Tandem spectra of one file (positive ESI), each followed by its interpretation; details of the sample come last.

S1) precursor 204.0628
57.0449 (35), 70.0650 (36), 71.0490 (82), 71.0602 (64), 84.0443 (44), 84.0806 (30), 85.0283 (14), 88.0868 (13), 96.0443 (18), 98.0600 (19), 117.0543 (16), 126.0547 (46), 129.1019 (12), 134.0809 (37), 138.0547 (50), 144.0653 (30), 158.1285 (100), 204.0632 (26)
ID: The ion is C9H11NNaO3+. Likely class: Carboxylic acids and derivatives. This ion alone may not settle the call. (p = 0.98). It comes off at 1.1 min.
Annotated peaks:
- 204.0632 C9H11NNaO3+ precursor
- 144.0653 C6H10NO3+ (loss of C3HNa)
- 138.0547 C7H8NO2+ (loss of C2H3NaO)
- 126.0547 C6H8NO2+ (loss of C3H3NaO)
- 117.0543 C5H9O3+ (loss of C4H2NNa)
- 98.0600 C5H8NO+
- 96.0443 C5H6NO+
- 85.0283 C4H5O2+
- 84.0806 C5H10N+
- 84.0443 C4H6NO+
- 71.0490 C4H7O+
- 70.0650 C4H8N+

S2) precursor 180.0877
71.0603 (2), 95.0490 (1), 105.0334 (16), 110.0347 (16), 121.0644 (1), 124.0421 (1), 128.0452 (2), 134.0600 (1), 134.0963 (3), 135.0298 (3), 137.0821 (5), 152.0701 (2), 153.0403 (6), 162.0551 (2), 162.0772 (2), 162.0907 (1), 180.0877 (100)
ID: Likely formula C7H9N5O ([M+H]+, ion C7H10N5O+). It comes off at 1.3 min.

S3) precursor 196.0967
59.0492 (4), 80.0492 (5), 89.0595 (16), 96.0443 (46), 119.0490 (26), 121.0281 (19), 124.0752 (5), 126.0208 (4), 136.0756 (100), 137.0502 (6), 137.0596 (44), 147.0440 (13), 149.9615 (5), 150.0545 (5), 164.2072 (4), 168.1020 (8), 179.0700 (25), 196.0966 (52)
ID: [M+H]+ of C10H13NO3, probably Tyrosine methyl ester, COC(=O)C(N)Cc1ccc(O)cc1. Likely class: Carboxylic acids and derivatives. (p = 0.85). It comes off at 2.3 min.
Structure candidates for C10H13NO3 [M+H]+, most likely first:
- Tyrosine methyl ester, COC(=O)C(N)Cc1ccc(O)cc1: 85%
- not listed: 15%
Annotated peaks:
- 196.0966 C10H14NO3+ precursor
- 179.0700 C10H11O3+ (loss of NH3)
- 168.1020 C9H14NO2+ (loss of CO)
- 150.0545 C8H8NO2+ (loss of C2H6O)
- 147.0440 C9H7O2+ (loss of CH7NO)
- 137.0596 C8H9O2+ (loss of C2H5NO)
- 136.0756 C8H10NO+ tyrosine immonium
- 124.0752 C7H10NO+ (loss of C3H4O2)
- 121.0281 C7H5O2+ (loss of C3H9NO)
- 119.0490 C8H7O+ (loss of C2H7NO2)
- 96.0443 C5H6NO+
- 89.0595 C4H9O2+
- 80.0492 C5H6N+
- 59.0492 C3H7O+

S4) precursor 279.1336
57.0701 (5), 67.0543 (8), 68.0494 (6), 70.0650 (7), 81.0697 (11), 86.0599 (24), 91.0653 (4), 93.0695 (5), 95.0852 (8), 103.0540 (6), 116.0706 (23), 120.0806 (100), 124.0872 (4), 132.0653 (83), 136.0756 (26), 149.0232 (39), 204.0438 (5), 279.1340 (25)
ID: [M+H]+ of C14H18N2O4; probably tyrosyl-proline, NC(Cc1ccc(O)cc1)C(=O)N1CCCC1C(=O)O or a near isomer. Likely class: Carboxylic acids and derivatives. (p = 0.71). It comes off at 2.9 min.
Structure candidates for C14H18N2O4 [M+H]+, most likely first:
- tyrosyl-proline, NC(Cc1ccc(O)cc1)C(=O)N1CCCC1C(=O)O: 32%
- NC(Cc1ccccc1)C(=O)N1CC(O)CC1C(=O)O: 12%
- not listed: 56%
Annotated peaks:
- 279.1340 C14H19N2O4+ precursor
- 149.0232 C8H5O3+
- 136.0756 C8H10NO+
- 132.0653 C5H10NO3+
- 120.0806 C8H10N+
- 116.0706 C5H10NO2+
- 103.0540 C8H7+
- 95.0852 C7H11+
- 93.0695 C7H9+
- 86.0599 C4H8NO+
- 81.0697 C6H9+
- 70.0650 C4H8N+
- 68.0494 C4H6N+
- 67.0543 C5H7+
- 57.0701 C4H9+

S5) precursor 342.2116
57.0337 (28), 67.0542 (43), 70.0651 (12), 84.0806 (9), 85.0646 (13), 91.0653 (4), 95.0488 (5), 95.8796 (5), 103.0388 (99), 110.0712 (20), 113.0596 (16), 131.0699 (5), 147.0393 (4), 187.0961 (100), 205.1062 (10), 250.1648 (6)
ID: Formula candidates: C14H32NO8+ 0.66. If C14H32NO8+: assigned ions: 250.1648 C11H24NO5+, 187.0961 C9H15O4+, 131.0699 C6H11O3+, 113.0596 C6H9O2+, 103.0388 C4H7O3+, 95.0488 C6H7O+, 85.0646 C5H9O+, 67.0542 C5H7+, 57.0337 C3H5O+. It comes off at 3.0 min.

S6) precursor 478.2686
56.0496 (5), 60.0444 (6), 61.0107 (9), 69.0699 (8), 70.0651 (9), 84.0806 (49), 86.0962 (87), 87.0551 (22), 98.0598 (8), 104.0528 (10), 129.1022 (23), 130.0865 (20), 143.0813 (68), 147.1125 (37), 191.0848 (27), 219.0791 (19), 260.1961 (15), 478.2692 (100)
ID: Likely formula C20H39N5O6S ([M+H]+, ion C20H40N5O6S+). (p = 0.73). It comes off at 3.0 min.
Annotated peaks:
- 478.2692 C20H40N5O6S+ precursor
- 260.1961 C12H26N3O3+
- 147.1125 C6H15N2O2+
- 143.0813 C6H11N2O2+
- 130.0865 C6H12NO2+
- 129.1022 C6H13N2O+
- 104.0528 C4H10NS+
- 98.0598 C5H8NO+
- 87.0551 C3H7N2O+
- 86.0962 C5H12N+
- 84.0806 C5H10N+
- 70.0651 C4H8N+
- 69.0699 C5H9+
- 61.0107 C2H5S+
- 60.0444 C2H6NO+
- 56.0496 C3H6N+

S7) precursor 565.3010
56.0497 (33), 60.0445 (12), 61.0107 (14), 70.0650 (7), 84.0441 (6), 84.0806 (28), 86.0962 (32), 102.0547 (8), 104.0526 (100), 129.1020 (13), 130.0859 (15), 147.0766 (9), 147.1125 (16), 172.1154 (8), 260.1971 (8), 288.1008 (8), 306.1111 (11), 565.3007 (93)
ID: Small ions: 147.1125 C6H15N2O2+, 147.0766 C5H11N2O3+, 130.0859 C6H12NO2+, 129.1020 C6H13N2O+, 102.0547 C4H8NO2+, 86.0962 C5H12N+, 84.0806 C5H10N+, 84.0441 C4H6NO+, 70.0650 C4H8N+, 60.0445 C2H6NO+, 56.0497 C3H6N+. Often a marker: 86.0962 (leucine or isoleucine immonium), 84.0806 (lysine or pipecolate immonium); isomers are possible. It comes off at 3.1 min.

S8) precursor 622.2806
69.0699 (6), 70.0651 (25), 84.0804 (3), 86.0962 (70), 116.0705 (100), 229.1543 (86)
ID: Ion formula probably C25H41N7NaO10+. This ion alone may not settle the call. (p = 0.59). It comes off at 3.3 min.
Annotated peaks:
- 229.1543 C11H21N2O3+
- 116.0705 C5H10NO2+
- 86.0962 C5H12N+
- 70.0651 C4H8N+
- 69.0699 C5H9+

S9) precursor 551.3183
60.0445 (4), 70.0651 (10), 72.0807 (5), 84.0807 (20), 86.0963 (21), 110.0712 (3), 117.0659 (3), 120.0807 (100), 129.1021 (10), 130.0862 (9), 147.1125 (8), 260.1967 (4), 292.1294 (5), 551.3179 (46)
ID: Small ions: 147.1125 C6H15N2O2+, 130.0862 C6H12NO2+, 129.1021 C6H13N2O+, 120.0807 C8H10N+, 86.0963 C5H12N+, 84.0807 C5H10N+, 72.0807 C4H10N+, 70.0651 C4H8N+. Often a marker: 120.0807 (phenylalanine immonium), 86.0963 (leucine or isoleucine immonium), 84.0807 (lysine or pipecolate immonium); isomers are possible. Formula candidates: C26H43N6O7+ 0.16. It comes off at 3.7 min.

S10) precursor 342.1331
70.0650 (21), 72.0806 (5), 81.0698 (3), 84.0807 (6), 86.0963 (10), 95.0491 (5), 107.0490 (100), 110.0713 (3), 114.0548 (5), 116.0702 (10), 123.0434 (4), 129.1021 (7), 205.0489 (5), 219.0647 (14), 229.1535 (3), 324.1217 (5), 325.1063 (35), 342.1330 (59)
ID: Ion formula probably C19H20NO5+. (p = 0.59). It comes off at 4.3 min.
Structure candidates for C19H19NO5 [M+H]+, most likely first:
- O=C1CC(c2ccc(O)cc2)Oc2cc(O)c(C3CCCN3)c(O)c21: 20%
- NCCc1cc(O)c(O)c2c(=O)cc(CCc3ccc(O)cc3)oc12 (in silico): 3%
- not listed: 77%
Annotated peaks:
- 342.1330 C19H20NO5+ precursor
- 325.1063 C19H17O5+ (loss of NH3)
- 324.1217 C19H18NO4+ (loss of H2O)
- 219.0647 C12H11O4+
- 205.0489 C11H9O4+
- 123.0434 C7H7O2+
- 116.0702 C5H10NO2+
- 114.0548 C5H8NO2+
- 107.0490 C7H7O+
- 95.0491 C6H7O+
- 86.0963 C5H12N+
- 84.0807 C5H10N+
- 72.0806 C4H10N+
- 70.0650 C4H8N+

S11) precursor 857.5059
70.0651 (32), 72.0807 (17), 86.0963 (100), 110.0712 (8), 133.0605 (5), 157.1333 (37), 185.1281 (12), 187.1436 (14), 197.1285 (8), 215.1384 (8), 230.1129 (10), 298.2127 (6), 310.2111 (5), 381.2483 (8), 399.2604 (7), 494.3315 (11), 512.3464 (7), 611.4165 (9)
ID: Small ions: 157.1333 C8H17N2O+, 110.0712 C5H8N3+, 86.0963 C5H12N+, 72.0807 C4H10N+, 70.0651 C4H8N+. Often a marker: 86.0963 (leucine or isoleucine immonium), 70.0651 (proline immonium); isomers are possible. It comes off at 4.4 min.

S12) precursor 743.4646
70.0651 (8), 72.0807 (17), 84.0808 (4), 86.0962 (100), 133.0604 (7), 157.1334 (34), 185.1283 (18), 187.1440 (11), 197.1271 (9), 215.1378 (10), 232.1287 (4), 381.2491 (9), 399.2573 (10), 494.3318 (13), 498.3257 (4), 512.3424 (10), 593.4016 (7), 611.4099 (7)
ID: Likely formula C34H62N8O10 ([M+H]+, ion C34H63N8O10+). Likely class: Carboxylic acids and derivatives. (p = 0.88). It comes off at 4.5 min.
Annotated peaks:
- 232.1287 C9H18N3O4+
- 215.1378 C10H19N2O3+
- 187.1440 C9H19N2O2+
- 185.1283 C9H17N2O2+
- 157.1334 C8H17N2O+
- 133.0604 C4H9N2O3+
- 86.0962 C5H12N+
- 84.0808 C5H10N+
- 72.0807 C4H10N+
- 70.0651 C4H8N+

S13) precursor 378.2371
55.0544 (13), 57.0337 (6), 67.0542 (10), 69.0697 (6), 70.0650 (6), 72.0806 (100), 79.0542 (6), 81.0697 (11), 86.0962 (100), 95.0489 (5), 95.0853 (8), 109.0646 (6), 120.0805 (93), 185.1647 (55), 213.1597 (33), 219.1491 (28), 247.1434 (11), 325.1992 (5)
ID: Tentatively Val-Phe-Ile, CCC(C)C(NC(=O)C(Cc1ccccc1)NC(=O)C(N)C(C)C)C(=O)O or a related isomer (C20H31N3O4, [M+H]+). Likely class: Polypeptides. (p = 0.52). It comes off at 4.5 min.
Annotated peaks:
- 247.1434 C14H19N2O2+
- 219.1491 C13H19N2O+
- 213.1597 C11H21N2O2+
- 185.1647 C10H21N2O+
- 120.0805 C8H10N+
- 109.0646 C7H9O+
- 95.0853 C7H11+
- 95.0489 C6H7O+
- 86.0962 C5H12N+
- 81.0697 C6H9+
- 79.0542 C6H7+
- 72.0806 C4H10N+
- 70.0650 C4H8N+
- 69.0697 C5H9+
- 67.0542 C5H7+
- 57.0337 C3H5O+
- 55.0544 C4H7+

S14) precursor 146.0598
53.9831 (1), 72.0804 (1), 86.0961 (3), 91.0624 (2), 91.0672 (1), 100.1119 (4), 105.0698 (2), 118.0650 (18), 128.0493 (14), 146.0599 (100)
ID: The ion is C9H8NO+. A better scan would help confirm this. (p = 0.98). It comes off at 4.7 min.
Annotated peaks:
- 146.0599 C9H8NO+ precursor
- 128.0493 C9H6N+ (loss of H2O)
- 118.0650 C8H8N+ (loss of CO)

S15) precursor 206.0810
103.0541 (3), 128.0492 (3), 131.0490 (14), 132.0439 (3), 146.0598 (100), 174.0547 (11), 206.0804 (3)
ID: Tentatively Methyl oxindole-3-acetate, COC(=O)CC1C(=O)Nc2ccccc21 (C11H11NO3, [M+H]+). Likely class: Indoles and derivatives. (p = 0.65). It comes off at 4.7 min.
Structure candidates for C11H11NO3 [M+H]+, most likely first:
- Methyl oxindole-3-acetate, COC(=O)CC1C(=O)Nc2ccccc21: 65%
- 2-(4-oxo-2,3-dihydro-1H-quinolin-2-yl)acetic acid, O=C(O)CC1CC(=O)c2ccccc2N1: 4%
- not listed: 31%
Annotated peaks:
- 206.0804 C11H12NO3+ precursor
- 174.0547 C10H8NO2+ (loss of CH4O)
- 146.0598 C9H8NO+ (loss of C2H4O2)
- 131.0490 C9H7O+ (loss of C2H5NO2)

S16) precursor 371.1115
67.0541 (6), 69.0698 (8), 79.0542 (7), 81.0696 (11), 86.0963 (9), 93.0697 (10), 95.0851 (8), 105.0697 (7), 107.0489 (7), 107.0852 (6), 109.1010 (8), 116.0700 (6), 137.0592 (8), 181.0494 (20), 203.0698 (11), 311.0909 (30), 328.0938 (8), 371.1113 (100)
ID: Losses from the precursor: C2H4O2 to 311.0909. Small ions: 116.0700 C5H10NO2+, 109.1010 C8H13+, 107.0852 C8H11+, 107.0489 C7H7O+, 105.0697 C8H9+, 95.0851 C7H11+, 93.0697 C7H9+, 86.0963 C5H12N+, 81.0696 C6H9+, 79.0542 C6H7+, 69.0698 C5H9+, 67.0541 C5H7+. Often a marker: 86.0963 (leucine or isoleucine immonium); isomers are possible. Formula candidates: C12H23N2O9S+ 0.10. It comes off at 4.8 min.

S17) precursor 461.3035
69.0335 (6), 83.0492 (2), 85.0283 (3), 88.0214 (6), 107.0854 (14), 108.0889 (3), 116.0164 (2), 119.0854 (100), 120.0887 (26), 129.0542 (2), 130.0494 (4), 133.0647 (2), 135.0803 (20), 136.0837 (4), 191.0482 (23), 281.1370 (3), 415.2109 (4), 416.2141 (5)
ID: Small ions: 135.0803 C9H11O+, 119.0854 C9H11+, 107.0854 C8H11+, 69.0335 C4H5O+. Formula candidates: C23H45N2O5S+ 0.20. It comes off at 6.5 min.

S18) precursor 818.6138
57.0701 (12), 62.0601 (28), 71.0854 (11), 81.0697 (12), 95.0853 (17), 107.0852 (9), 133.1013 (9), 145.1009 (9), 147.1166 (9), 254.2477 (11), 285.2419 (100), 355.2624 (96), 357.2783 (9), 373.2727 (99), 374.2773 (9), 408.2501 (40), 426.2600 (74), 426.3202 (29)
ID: Small ions: 147.1166 C11H15+, 145.1009 C11H13+, 133.1013 C10H13+, 107.0852 C8H11+, 95.0853 C7H11+, 81.0697 C6H9+, 71.0854 C5H11+, 62.0601 C2H8NO+, 57.0701 C4H9+. It comes off at 6.6 min.

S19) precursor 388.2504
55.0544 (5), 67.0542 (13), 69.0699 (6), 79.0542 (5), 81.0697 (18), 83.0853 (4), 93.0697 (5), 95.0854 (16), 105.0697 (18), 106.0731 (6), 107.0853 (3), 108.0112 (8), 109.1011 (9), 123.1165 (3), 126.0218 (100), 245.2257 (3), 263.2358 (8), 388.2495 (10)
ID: Likely the lipid FA 18:2 amide of taurine (C20H37NO4S, [M+H]+). (p = 0.82). It comes off at 6.6 min.
Annotated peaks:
- 388.2495 C20H38NO4S+ precursor
- 263.2358 C18H31O+
- 126.0218 C2H8NO3S+
- 109.1011 C8H13+
- 108.0112 C2H6NO2S+
- 105.0697 C8H9+
- 95.0854 C7H11+
- 93.0697 C7H9+
- 83.0853 C6H11+
- 81.0697 C6H9+
- 79.0542 C6H7+
- 69.0699 C5H9+
- 67.0542 C5H7+
- 55.0544 C4H7+

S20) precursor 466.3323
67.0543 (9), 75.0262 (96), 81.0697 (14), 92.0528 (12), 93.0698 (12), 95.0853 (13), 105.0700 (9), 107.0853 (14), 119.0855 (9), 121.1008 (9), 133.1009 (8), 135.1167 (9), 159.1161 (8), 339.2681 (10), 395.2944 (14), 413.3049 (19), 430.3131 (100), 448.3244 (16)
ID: Likely formula C27H47NO3S ([M+H]+, ion C27H48NO3S+). Likely class: Steroids and steroid derivatives. (p = 0.84). It comes off at 6.7 min.
Structure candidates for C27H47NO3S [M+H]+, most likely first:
- CSCCNC(=O)CCC(C)C1CCC2C3CCC4CC(O)CCC4(C)C3CC(O)C12C: 16%
- CSCCNC(=O)CCC(C)C1CCC2C3C(O)CC4CC(O)CCC4(C)C3CCC12C: 11%
- CSCCNC(=O)CCC(C)C1CCC2C3CC(O)C4CC(O)CCC4(C)C3CCC12C (in silico): 3%
- not listed: 70%
Annotated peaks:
- 448.3244 C27H46NO2S+ (loss of H2O)
- 430.3131 C27H44NOS+ (loss of 2 H2O)
- 339.2681 C24H35O+
- 159.1161 C12H15+
- 135.1167 C10H15+
- 133.1009 C10H13+
- 121.1008 C9H13+
- 119.0855 C9H11+
- 107.0853 C8H11+
- 105.0700 C8H9+
- 95.0853 C7H11+
- 93.0698 C7H9+
- 92.0528 C3H10NS+
- 81.0697 C6H9+
- 75.0262 C3H7S+
- 67.0543 C5H7+

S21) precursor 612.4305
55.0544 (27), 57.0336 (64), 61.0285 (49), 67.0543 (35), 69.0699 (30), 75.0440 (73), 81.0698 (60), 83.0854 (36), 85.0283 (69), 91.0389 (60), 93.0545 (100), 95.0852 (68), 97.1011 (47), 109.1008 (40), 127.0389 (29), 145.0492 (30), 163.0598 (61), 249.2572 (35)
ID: Likely formula C30H58O11 ([M+NH4]+, ion C30H62NO11+). (p = 0.82). It comes off at 7.4 min.
Annotated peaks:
- 249.2572 C18H33+
- 163.0598 C6H11O5+
- 145.0492 C6H9O4+
- 127.0389 C6H7O3+
- 109.1008 C8H13+
- 97.1011 C7H13+
- 95.0852 C7H11+
- 93.0545 C3H9O3+
- 91.0389 C3H7O3+
- 85.0283 C4H5O2+
- 83.0854 C6H11+
- 81.0698 C6H9+
- 75.0440 C3H7O2+
- 69.0699 C5H9+
- 67.0543 C5H7+
- 61.0285 C2H5O2+
- 57.0336 C3H5O+
- 55.0544 C4H7+

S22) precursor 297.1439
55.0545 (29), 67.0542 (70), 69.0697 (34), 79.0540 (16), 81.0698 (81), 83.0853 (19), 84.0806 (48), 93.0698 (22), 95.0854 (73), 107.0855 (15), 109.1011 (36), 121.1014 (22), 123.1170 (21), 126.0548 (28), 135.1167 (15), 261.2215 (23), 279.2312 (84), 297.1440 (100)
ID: Likely formula C14H20N2O5 ([M+H]+, ion C14H21N2O5+). Likely class: Carboxylic acids and derivatives. A better scan would help confirm this. (p = 0.89). It comes off at 7.7 min.
Structure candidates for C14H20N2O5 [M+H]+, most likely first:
- CC(=O)NC(CCCCn1cc(O)c(=O)cc1C)C(=O)O (in silico): 9%
- CC(=O)NC(CCCCn1ccc(=O)c(O)c1C)C(=O)O (in silico): 6%
- not listed: 85%
Annotated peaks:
- 297.1440 C14H21N2O5+ precursor
- 135.1167 C10H15+
- 126.0548 C6H8NO2+
- 123.1170 C9H15+
- 121.1014 C9H13+
- 109.1011 C8H13+
- 107.0855 C8H11+
- 95.0854 C7H11+
- 93.0698 C7H9+
- 84.0806 C5H10N+
- 83.0853 C6H11+
- 81.0698 C6H9+
- 79.0540 C6H7+
- 69.0697 C5H9+
- 67.0542 C5H7+
- 55.0545 C4H7+

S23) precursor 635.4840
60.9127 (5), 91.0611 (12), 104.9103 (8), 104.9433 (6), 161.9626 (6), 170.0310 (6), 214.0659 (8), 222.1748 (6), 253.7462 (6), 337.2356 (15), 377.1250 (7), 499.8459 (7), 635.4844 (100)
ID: Ion formula probably C36H68NaO7+. This ion alone may not settle the call. It comes off at 8.0 min.

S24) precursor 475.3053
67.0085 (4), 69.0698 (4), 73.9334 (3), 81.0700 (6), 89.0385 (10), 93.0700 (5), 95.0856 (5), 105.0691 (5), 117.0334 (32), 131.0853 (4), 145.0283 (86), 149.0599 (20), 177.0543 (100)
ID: Tentatively COc1cc(C=CC(=O)OCCCCCCCCC=CCCCCCCCC(=O)O)ccc1O or a related isomer (C28H42O6, [M+H]+). Likely class: Cinnamic acids and derivatives. (p = 0.51). It comes off at 8.1 min.
Structure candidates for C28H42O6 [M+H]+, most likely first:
- COc1cc(C=CC(=O)OCCCCCCCCC=CCCCCCCCC(=O)O)ccc1O: 24%
- COC(=O)C=CCCCCCCCCCCCCCCOC(=O)C=Cc1ccc(O)c(OC)c1: 12%
- CCCCCCC(CC=CCCCCCCCC(=O)O)OC(=O)C=Cc1ccc(O)c(OC)c1: 7%
- not listed: 57%
Annotated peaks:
- 177.0543 C10H9O3+
- 149.0599 C9H9O2+
- 145.0283 C9H5O2+
- 117.0334 C8H5O+
- 105.0691 C8H9+
- 95.0856 C7H11+
- 93.0700 C7H9+
- 89.0385 C7H5+
- 81.0700 C6H9+

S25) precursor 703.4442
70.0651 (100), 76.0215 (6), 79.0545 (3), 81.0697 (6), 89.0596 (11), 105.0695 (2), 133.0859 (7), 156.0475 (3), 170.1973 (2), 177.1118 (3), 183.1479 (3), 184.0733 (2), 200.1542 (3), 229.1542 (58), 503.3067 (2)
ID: Small ions: 133.0859 C6H13O3+, 89.0596 C4H9O2+, 81.0697 C6H9+, 70.0651 C4H8N+. Often a marker: 70.0651 (proline immonium); isomers are possible. It comes off at 8.2 min.

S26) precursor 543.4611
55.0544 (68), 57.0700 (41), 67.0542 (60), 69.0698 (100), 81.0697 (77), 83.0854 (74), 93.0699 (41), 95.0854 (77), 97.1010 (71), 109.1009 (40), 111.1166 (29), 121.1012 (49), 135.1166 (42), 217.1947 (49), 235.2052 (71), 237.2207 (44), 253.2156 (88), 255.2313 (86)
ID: Formula candidates: C32H63O6+ 0.90. Top candidate: [M+H]+ of C32H62O6. If C32H63O6+: main product ions: 255.2313 C16H31O2+, 253.2156 C16H29O2+, 237.2207 C16H29O+, 235.2052 C16H27O+, 217.1947 C16H25+, 135.1166 C10H15+, 121.1012 C9H13+, 111.1166 C8H15+, 109.1009 C8H13+, 97.1010 C7H13+, 95.0854 C7H11+, 93.0699 C7H9+, 83.0854 C6H11+, 81.0697 C6H9+, 69.0698 C5H9+, 67.0542 C5H7+, 57.0700 C4H9+, 55.0544 C4H7+. It comes off at 8.3 min.

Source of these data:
Species: Mus musculus
Mass spectrometer: Q Exactive
Preparation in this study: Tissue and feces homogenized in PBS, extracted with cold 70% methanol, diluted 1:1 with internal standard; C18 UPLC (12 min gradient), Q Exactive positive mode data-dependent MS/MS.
Material: feces
Extract: 70% methanol
Genotype: heterozygous Baat knockout
Study: BAAT knockout mouse metabolome
Tags: Mouse, bile acid, BAAT
MassIVE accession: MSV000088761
